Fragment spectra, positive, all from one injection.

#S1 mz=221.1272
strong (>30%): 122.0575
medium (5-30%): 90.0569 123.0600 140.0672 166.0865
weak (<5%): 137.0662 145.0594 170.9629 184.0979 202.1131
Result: Ion formula probably C10H18N2NaO2+. The call may need more than this one scan. Observed at 0.5 min.
Peaks: 122.0575 = C5H9NNaO+ (C5H9NO lost) | 140.0672 = C5H11NNaO2+ (C5H7N lost) | 166.0865 = C9H12NO2+ (CH6NNa lost)

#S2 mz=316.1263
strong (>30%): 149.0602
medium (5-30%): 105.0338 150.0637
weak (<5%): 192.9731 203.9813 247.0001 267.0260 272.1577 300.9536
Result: Ion formula probably C18H19O5+. What was isolated is the M+1 isotope of that ion. Observed at 1.1 min.

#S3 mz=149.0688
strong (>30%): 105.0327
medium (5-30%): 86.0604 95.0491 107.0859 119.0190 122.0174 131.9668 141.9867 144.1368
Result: Fragments with one fitting formula: 86.0604 C4H8NO+. Observed at 2.0 min.

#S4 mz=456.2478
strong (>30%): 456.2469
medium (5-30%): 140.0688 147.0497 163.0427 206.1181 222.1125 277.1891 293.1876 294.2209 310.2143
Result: No annotation. Observed at 2.5 min.

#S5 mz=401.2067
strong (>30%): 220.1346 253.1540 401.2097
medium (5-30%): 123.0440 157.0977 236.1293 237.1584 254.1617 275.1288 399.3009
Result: Likely formula C22H28N2O5 ([M+H]+, ion C22H29N2O5+). This scan alone may not settle the call. Observed at 2.7 min.
Chance of each structure for C22H28N2O5 [M+H]+: O=C(CCc1ccc(O)cc1)NCCCCNC(=O)CCc1ccc(O)c(O)c1 (in silico): 18% | not listed: 82%
Peaks: 123.0440 = C7H7O2+ | 157.0977 = C7H13N2O2+ | 220.1346 = C13H18NO2+ | 236.1293 = C13H18NO3+ | 237.1584 = C13H21N2O2+ | 253.1540 = C13H21N2O3+ | 275.1288 = C16H19O4+ | 401.2097 = C22H29N2O5+ (precursor)

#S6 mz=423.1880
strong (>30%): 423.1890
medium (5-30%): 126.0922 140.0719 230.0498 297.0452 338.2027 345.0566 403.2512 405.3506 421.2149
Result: Ion formula probably C22H28N2NaO5+. Another ion of the same compound would help confirm this. Observed at 2.7 min.

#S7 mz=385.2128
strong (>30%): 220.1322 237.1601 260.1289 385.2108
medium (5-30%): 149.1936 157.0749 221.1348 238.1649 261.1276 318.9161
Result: Ion formula probably C22H29N2O4+. This scan alone may not settle the call. Observed at 3.0 min.
Peaks: 157.0749 = C10H9N2+ | 220.1322 = C13H18NO2+ | 237.1601 = C13H21N2O2+ | 260.1289 = C15H18NO3+ | 261.1276 = C19H17O+ | 385.2108 = C22H29N2O4+ (precursor)

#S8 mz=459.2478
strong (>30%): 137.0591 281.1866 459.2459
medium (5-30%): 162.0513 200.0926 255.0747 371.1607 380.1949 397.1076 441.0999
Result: Ion formula probably C25H35N2O6+. This scan alone may not settle the call. Observed at 3.3 min.

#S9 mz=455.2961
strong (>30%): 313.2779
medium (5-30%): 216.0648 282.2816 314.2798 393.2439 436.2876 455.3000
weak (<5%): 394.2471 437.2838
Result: Ion formula probably C21H45NO7P+. What was isolated is the M+1 isotope of that ion. Observed at 6.1 min.

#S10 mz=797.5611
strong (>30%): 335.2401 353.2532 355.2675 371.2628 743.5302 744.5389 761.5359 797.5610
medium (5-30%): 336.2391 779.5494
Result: Ion formula probably C48H77O9+. Observed at 6.2 min.
Chance of each structure for C48H76O9 [M+H]+: CC(CCC(=O)OC1CCC2(C)C(C1)CC(O)C1C2CC(O)C2(C)C(C(C)CCC(=O)O)CCC12)C1CCC2C3C(=O)CC4CC(O)CCC4(C)C3CC(O)C12C (in silico): 19% | not listed: 81%
Peaks: 353.2532 = C17H37O7+ | 743.5302 = C48H71O6+ (3 H2O lost) | 761.5359 = C48H73O7+ (2 H2O lost) | 779.5494 = C48H75O8+ (H2O lost) | 797.5610 = C48H77O9+ (precursor)

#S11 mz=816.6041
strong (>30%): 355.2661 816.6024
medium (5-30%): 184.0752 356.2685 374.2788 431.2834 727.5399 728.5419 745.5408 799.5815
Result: Ion formula probably C48H82NO9+. This scan alone may not settle the call. Observed at 6.5 min.
Peaks: 184.0752 = C12H10NO+ | 355.2661 = C24H35O2+ | 728.5419 = C44H74NO7+ (C4H8O2 lost) | 745.5408 = C48H73O6+ (H9NO3 lost) | 816.6024 = C48H82NO9+ (precursor)

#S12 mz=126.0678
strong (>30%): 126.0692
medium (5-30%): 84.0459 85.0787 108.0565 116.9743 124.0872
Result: Ion formula probably C5H8N3O+. Observed at 7.9 min.

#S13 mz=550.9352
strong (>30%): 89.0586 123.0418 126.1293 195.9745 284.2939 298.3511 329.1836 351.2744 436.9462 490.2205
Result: Fragments with one fitting formula: 89.0586 C4H9O2+. Observed at 10.4 min.

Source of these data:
Source: Homo sapiens
Instrument: impact
Run details: method: C18 reverse phase, ESI positive, Maxis Impact HD; extract: ethanol-water (9:1); material: feces; clinical group: healthy; time: day 0
Title: Malawi Legume Study
Keywords: Stool, metabolomics
